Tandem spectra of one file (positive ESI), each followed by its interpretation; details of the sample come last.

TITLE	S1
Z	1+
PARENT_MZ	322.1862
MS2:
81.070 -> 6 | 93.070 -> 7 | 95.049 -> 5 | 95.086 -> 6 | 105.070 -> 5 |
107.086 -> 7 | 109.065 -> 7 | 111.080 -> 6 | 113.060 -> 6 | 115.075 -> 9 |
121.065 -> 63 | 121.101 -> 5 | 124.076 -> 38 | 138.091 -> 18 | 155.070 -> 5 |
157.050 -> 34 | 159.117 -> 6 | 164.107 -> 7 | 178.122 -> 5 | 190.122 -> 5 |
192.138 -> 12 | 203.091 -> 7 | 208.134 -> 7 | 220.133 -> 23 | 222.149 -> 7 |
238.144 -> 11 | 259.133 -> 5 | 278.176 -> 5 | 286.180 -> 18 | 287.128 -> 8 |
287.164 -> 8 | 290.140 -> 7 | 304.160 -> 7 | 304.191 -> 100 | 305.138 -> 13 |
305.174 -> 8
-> The ion is C14H28NO7+. This scan alone may not settle the call. Eluted at 429 s.
Fragment ions: 81.070: C6H9+ | 93.070: C7H9+ | 95.049: C6H7O+ | 95.086: C7H11+ | 105.070: C8H9+ | 107.086: C8H11+ | 109.065: C7H9O+ | 111.080: C7H11O+ | 113.060: C6H9O2+ | 115.075: C6H11O2+ | 121.065: C8H9O+ | 121.101: C9H13+ | 155.070: C8H11O3+ | 157.050: C7H9O4+ | 159.117: C12H15+ | 164.107: C10H14NO+ | 178.122: C11H16NO+ | 190.122: C12H16NO+ | 192.138: C12H18NO+ | 203.091: C9H15O5+ | 208.134: C12H18NO2+ | 220.133: C13H18NO2+ | 222.149: C13H20NO2+ | 238.144: C13H20NO3+ (loss of CH8O4)

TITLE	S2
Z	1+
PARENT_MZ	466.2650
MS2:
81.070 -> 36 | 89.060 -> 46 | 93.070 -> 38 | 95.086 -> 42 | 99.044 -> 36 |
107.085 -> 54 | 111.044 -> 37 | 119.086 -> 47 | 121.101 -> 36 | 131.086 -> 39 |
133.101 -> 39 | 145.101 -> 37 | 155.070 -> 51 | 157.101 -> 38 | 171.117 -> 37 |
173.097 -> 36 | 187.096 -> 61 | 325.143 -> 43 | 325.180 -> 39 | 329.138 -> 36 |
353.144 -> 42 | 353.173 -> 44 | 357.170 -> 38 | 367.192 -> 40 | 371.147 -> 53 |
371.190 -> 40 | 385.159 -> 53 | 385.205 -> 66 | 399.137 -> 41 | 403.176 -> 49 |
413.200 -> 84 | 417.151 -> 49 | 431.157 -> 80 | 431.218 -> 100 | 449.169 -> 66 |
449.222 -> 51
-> The ion is C21H40NO10+. This scan alone may not settle the call. Eluted at 429 s.

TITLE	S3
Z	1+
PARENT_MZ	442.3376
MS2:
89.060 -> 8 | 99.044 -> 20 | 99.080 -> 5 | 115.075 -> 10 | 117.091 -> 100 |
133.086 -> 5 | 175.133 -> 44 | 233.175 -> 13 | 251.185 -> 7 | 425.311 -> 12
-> Likely PPG (7), CC(O)COC(C)COC(C)COC(C)COC(C)COC(C)COC(C)CO (C21H44O8, [M+NH4]+). Class: Organooxygen compounds. Eluted at 430 s.
Fragment ions: 89.060: C4H9O2+ from *COC(C)CO | 99.044: C5H7O2+ | 99.080: C6H11O+ | 115.075: C6H11O2+ | 117.091: C6H13O2+ | 133.086: C6H13O3+ | 175.133: C9H19O3+ | 233.175: C12H25O4+ | 251.185: C12H27O5+ | 425.311: C21H45O8+ (loss of NH3)
Structure candidates for C21H44O8 [M+NH4]+, most likely first: PPG (7), CC(O)COC(C)COC(C)COC(C)COC(C)COC(C)COC(C)CO (0.73) | CC(O)COCC(C)OCC(C)OCC(C)OCC(C)OCC(C)OCC(C)O (0.04) | not listed (0.23)

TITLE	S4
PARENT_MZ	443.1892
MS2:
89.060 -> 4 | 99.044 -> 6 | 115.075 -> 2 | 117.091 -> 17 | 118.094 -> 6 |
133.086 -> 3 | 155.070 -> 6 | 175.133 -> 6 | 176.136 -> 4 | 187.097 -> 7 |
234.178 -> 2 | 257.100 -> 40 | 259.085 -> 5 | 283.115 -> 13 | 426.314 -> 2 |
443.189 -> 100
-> Ion C19H32NaO10+, likely [M+Na]+ of C19H32O10; structure open. Eluted at 431 s.
Fragment ions: 89.060: C4H9O2+ | 99.044: C5H7O2+ | 115.075: C6H11O2+ | 117.091: C6H13O2+ | 133.086: C6H13O3+ | 155.070: C8H11O3+ | 175.133: C9H19O3+ | 187.097: C9H15O4+ | 257.100: C10H18NaO6+ | 283.115: C12H20NaO6+ | 443.189: C19H32NaO10+ precursor

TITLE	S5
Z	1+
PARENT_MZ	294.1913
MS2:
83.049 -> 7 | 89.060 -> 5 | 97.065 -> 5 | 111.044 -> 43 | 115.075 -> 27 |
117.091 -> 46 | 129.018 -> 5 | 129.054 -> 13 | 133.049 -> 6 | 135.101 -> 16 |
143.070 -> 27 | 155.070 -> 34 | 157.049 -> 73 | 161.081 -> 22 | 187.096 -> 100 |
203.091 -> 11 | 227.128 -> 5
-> Ion C13H28NO6+, likely [M+NH4]+ of C13H24O6; structure open. Eluted at 431 s.
Fragment ions: 83.049: C5H7O+ | 89.060: C4H9O2+ | 97.065: C6H9O+ | 111.044: C6H7O2+ | 115.075: C6H11O2+ | 117.091: C6H13O2+ | 129.018: C5H5O4+ | 129.054: C6H9O3+ | 133.049: C5H9O4+ | 135.101: C6H15O3+ | 143.070: C7H11O3+ | 155.070: C8H11O3+ | 157.049: C7H9O4+ | 161.081: C7H13O4+ | 227.128: C12H19O4+ (loss of CH9NO2)

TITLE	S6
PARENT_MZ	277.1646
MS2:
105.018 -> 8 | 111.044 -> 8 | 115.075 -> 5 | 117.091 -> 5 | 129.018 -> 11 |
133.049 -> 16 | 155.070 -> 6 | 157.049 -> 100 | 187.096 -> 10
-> Best ion formula, uncertain: C13H25O6+. Much of the strong signal is not assigned to this ion. Eluted at 431 s.

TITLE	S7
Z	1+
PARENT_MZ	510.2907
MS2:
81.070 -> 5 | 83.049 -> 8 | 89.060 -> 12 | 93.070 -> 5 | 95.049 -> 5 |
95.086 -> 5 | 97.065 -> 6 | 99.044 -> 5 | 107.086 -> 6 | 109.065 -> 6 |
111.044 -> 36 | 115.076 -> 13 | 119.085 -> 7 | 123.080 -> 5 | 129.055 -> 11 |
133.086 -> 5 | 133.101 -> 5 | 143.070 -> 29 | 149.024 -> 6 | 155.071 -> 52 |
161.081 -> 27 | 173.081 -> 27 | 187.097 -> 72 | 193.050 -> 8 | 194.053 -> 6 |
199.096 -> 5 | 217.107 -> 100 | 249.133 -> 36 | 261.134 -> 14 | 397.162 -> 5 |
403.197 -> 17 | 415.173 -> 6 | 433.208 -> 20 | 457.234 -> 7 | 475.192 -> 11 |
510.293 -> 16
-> Ion C23H44NO11+, likely [M+NH4]+ of C23H40O11; structure open. Eluted at 436 s.
Fragment ions: 81.070: C6H9+ | 83.049: C5H7O+ | 89.060: C4H9O2+ | 93.070: C7H9+ | 95.049: C6H7O+ | 95.086: C7H11+ | 97.065: C6H9O+ | 99.044: C5H7O2+ | 107.086: C8H11+ | 109.065: C7H9O+ | 111.044: C6H7O2+ | 115.076: C6H11O2+ | 119.085: C9H11+ | 123.080: C8H11O+ | 129.055: C6H9O3+ | 133.086: C6H13O3+ | 133.101: C10H13+ | 143.070: C7H11O3+ | 149.024: C8H5O3+ | 155.071: C8H11O3+ | 161.081: C7H13O4+ | 173.081: C8H13O4+ | 187.097: C9H15O4+ | 193.050: C10H9O4+ | 199.096: C10H15O4+ | 217.107: C10H17O5+ | 249.133: C11H21O6+ | 261.134: C12H21O6+ | 433.208: C20H33O10+ (loss of C3H11NO) | 510.293: C23H44NO11+ precursor

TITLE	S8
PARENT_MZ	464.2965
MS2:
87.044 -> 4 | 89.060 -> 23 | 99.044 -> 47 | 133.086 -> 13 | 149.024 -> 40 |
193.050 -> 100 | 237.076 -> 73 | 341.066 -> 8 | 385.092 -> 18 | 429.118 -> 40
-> Low-mass fragments fit 133.086 C6H13O3+, 99.044 C5H7O2+, 89.060 C4H9O2+. No formula scored well. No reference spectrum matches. Eluted at 439 s.

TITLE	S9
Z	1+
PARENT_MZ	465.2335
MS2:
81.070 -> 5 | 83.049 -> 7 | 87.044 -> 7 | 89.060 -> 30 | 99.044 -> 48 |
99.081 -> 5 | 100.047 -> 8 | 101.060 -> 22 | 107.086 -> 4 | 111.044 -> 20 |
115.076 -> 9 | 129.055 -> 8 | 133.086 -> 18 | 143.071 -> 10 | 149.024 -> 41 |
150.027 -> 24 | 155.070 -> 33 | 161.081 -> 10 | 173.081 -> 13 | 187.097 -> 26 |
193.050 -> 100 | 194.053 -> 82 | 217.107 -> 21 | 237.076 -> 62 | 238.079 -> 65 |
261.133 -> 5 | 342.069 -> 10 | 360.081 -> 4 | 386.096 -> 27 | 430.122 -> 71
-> Best ion formula, uncertain: C21H37O11+. Eluted at 440 s.
Fragment ions: 81.070: C6H9+ | 83.049: C5H7O+ | 87.044: C4H7O2+ | 89.060: C4H9O2+ | 99.044: C5H7O2+ | 99.081: C6H11O+ | 101.060: C5H9O2+ | 107.086: C8H11+ | 111.044: C6H7O2+ | 115.076: C6H11O2+ | 129.055: C6H9O3+ | 133.086: C6H13O3+ | 143.071: C7H11O3+ | 149.024: C8H5O3+ | 155.070: C8H11O3+ | 161.081: C7H13O4+ | 173.081: C8H13O4+ | 187.097: C9H15O4+ | 193.050: C10H9O4+ | 217.107: C10H17O5+ | 237.076: C12H13O5+ | 261.133: C12H21O6+
Structure candidates for C21H36O11 [M+H]+, most likely first: C=CC(=O)OCCOCCOCCOCCOCCOCCOC(=O)CCCCC(=O)O (0.10) | not listed (0.90)

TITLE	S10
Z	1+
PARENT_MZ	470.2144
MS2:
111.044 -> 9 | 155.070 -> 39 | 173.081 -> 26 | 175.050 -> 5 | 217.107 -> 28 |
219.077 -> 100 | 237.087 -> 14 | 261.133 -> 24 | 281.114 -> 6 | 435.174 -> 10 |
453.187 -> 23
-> Formula candidates: C21H32N3O9+ 0.52; C22H36N3O4S2+ 0.46. Under C21H32N3O9+: fragment formulas: 453.187 C21H29N2O9+, 281.114 C13H17N2O5+, 261.133 C12H21O6+, 237.087 C11H13N2O4+, 219.077 C11H11N2O3+, 217.107 C10H17O5+, 175.050 C9H7N2O2+, 173.081 C8H13O4+, 155.070 C8H11O3+, 111.044 C6H7O2+. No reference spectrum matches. Eluted at 443 s.

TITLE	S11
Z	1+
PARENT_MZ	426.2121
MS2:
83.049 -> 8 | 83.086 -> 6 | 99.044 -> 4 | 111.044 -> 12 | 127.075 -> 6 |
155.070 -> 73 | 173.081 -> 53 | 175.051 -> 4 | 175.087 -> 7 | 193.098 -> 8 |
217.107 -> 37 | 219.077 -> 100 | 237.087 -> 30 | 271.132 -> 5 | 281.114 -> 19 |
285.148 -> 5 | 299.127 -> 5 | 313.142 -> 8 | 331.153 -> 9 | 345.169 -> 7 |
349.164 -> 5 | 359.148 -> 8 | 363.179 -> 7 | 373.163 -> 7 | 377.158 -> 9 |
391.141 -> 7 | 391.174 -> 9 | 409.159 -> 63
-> Ion C21H32NO8+, likely [M+NH4]+ of C21H28O8; structure open. Much of the strong signal is not assigned to this ion. Eluted at 445 s.

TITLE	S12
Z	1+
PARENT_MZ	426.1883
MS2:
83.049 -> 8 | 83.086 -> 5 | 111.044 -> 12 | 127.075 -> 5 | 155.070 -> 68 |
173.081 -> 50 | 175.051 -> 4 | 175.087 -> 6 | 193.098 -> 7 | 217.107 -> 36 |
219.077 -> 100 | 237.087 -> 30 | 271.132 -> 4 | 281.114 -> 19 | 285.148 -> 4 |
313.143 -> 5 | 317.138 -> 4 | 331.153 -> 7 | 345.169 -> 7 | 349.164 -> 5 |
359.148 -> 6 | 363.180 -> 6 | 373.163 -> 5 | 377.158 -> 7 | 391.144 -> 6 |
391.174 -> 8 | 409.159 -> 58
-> Best ion formula, uncertain: C19H28N3O8+. Eluted at 445 s.
Fragment ions: 83.049: C5H7O+ | 83.086: C6H11+ | 111.044: C6H7O2+ | 127.075: C7H11O2+ | 155.070: C8H11O3+ | 173.081: C8H13O4+ | 175.051: C9H7N2O2+ | 193.098: C10H13N2O2+ | 217.107: C10H17O5+ | 219.077: C11H11N2O3+ | 237.087: C11H13N2O4+ | 271.132: C17H19O3+ | 281.114: C13H17N2O5+ | 285.148: C18H21O3+

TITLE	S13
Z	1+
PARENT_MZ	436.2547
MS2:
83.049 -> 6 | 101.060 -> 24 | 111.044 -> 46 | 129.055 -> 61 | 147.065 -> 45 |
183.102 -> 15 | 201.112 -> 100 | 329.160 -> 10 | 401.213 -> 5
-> Tentatively (AA-BD)2 linear, O=C(O)CCCCC(=O)OCCCCOC(=O)CCCCC(=O)OCCCCO (C20H34O9, [M+NH4]+). Class: Hydroxy acids and derivatives. Eluted at 448 s.
Fragment ions: 83.049: C5H7O+ | 101.060: C5H9O2+ | 111.044: C6H7O2+ | 129.055: C6H9O3+ | 147.065: C6H11O4+ | 183.102: C10H15O3+ | 201.112: C10H17O4+
Structure candidates for C20H34O9 [M+NH4]+, most likely first: (AA-BD)2 linear, O=C(O)CCCCC(=O)OCCCCOC(=O)CCCCC(=O)OCCCCO (0.63) | not listed (0.37)

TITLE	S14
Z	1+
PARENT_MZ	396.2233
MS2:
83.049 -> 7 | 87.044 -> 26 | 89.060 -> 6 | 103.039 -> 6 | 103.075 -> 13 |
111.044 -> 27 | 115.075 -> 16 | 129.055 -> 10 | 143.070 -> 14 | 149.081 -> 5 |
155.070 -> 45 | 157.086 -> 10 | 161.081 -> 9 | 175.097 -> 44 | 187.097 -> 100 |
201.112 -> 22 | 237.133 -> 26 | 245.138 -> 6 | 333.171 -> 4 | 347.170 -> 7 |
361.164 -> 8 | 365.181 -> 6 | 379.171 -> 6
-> Best ion formula, uncertain: C17H34NO9+. Eluted at 451 s.
Fragment ions: 83.049: C5H7O+ | 87.044: C4H7O2+ | 89.060: C4H9O2+ | 103.039: C4H7O3+ | 103.075: C5H11O2+ | 111.044: C6H7O2+ | 115.075: C6H11O2+ | 129.055: C6H9O3+ | 143.070: C7H11O3+ | 149.081: C6H13O4+ | 155.070: C8H11O3+ | 157.086: C8H13O3+ | 161.081: C7H13O4+ | 175.097: C8H15O4+ | 187.097: C9H15O4+ | 201.112: C10H17O4+ | 237.133: C10H21O6+ | 245.138: C12H21O5+ | 347.170: C16H27O8+ (loss of CH7NO) | 365.181: C16H29O9+ (loss of CH5N)

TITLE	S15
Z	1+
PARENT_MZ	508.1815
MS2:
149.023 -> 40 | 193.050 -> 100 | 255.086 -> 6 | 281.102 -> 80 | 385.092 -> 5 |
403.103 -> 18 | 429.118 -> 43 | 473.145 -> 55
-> Tentatively O=C(OCCO)c1ccc(C(=O)OCCOC(=O)c2ccc(C(=O)OCCOCCO)cc2)cc1 or a related isomer (C24H26O11, [M+NH4]+). Eluted at 453 s.
Fragment ions: 149.023: C8H5O3+ | 193.050: C10H9O4+ | 255.086: C12H15O6+ | 281.102: C14H17O6+ | 403.103: C20H19O9+ | 429.118: C22H21O9+ (loss of C2H9NO2) | 473.145: C24H25O10+ (loss of H2O + NH3)
Structure candidates for C24H26O11 [M+NH4]+, most likely first: O=C(OCCO)c1ccc(C(=O)OCCOC(=O)c2ccc(C(=O)OCCOCCO)cc2)cc1 (0.14) | not listed (0.86)

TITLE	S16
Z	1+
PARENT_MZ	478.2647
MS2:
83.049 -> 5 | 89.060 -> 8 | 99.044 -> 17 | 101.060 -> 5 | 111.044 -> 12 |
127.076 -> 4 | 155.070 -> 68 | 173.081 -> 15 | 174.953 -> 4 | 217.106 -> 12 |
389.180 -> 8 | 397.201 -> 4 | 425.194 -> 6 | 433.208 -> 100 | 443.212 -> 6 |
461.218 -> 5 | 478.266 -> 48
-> Ion C22H40NO10+, likely [M+NH4]+ of C22H36O10; structure open. This scan alone may not settle the call. Eluted at 455 s.
Fragment ions: 83.049: C5H7O+ | 89.060: C4H9O2+ | 99.044: C5H7O2+ | 101.060: C5H9O2+ | 111.044: C6H7O2+ | 127.076: C7H11O2+ | 155.070: C8H11O3+ | 173.081: C8H13O4+ | 389.180: C18H29O9+ (loss of C4H11NO) | 433.208: C20H33O10+ (loss of C2H7N) | 478.266: C22H40NO10+ precursor

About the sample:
Source given for the study: environmental samples
Acquired on: Q Exactive
Study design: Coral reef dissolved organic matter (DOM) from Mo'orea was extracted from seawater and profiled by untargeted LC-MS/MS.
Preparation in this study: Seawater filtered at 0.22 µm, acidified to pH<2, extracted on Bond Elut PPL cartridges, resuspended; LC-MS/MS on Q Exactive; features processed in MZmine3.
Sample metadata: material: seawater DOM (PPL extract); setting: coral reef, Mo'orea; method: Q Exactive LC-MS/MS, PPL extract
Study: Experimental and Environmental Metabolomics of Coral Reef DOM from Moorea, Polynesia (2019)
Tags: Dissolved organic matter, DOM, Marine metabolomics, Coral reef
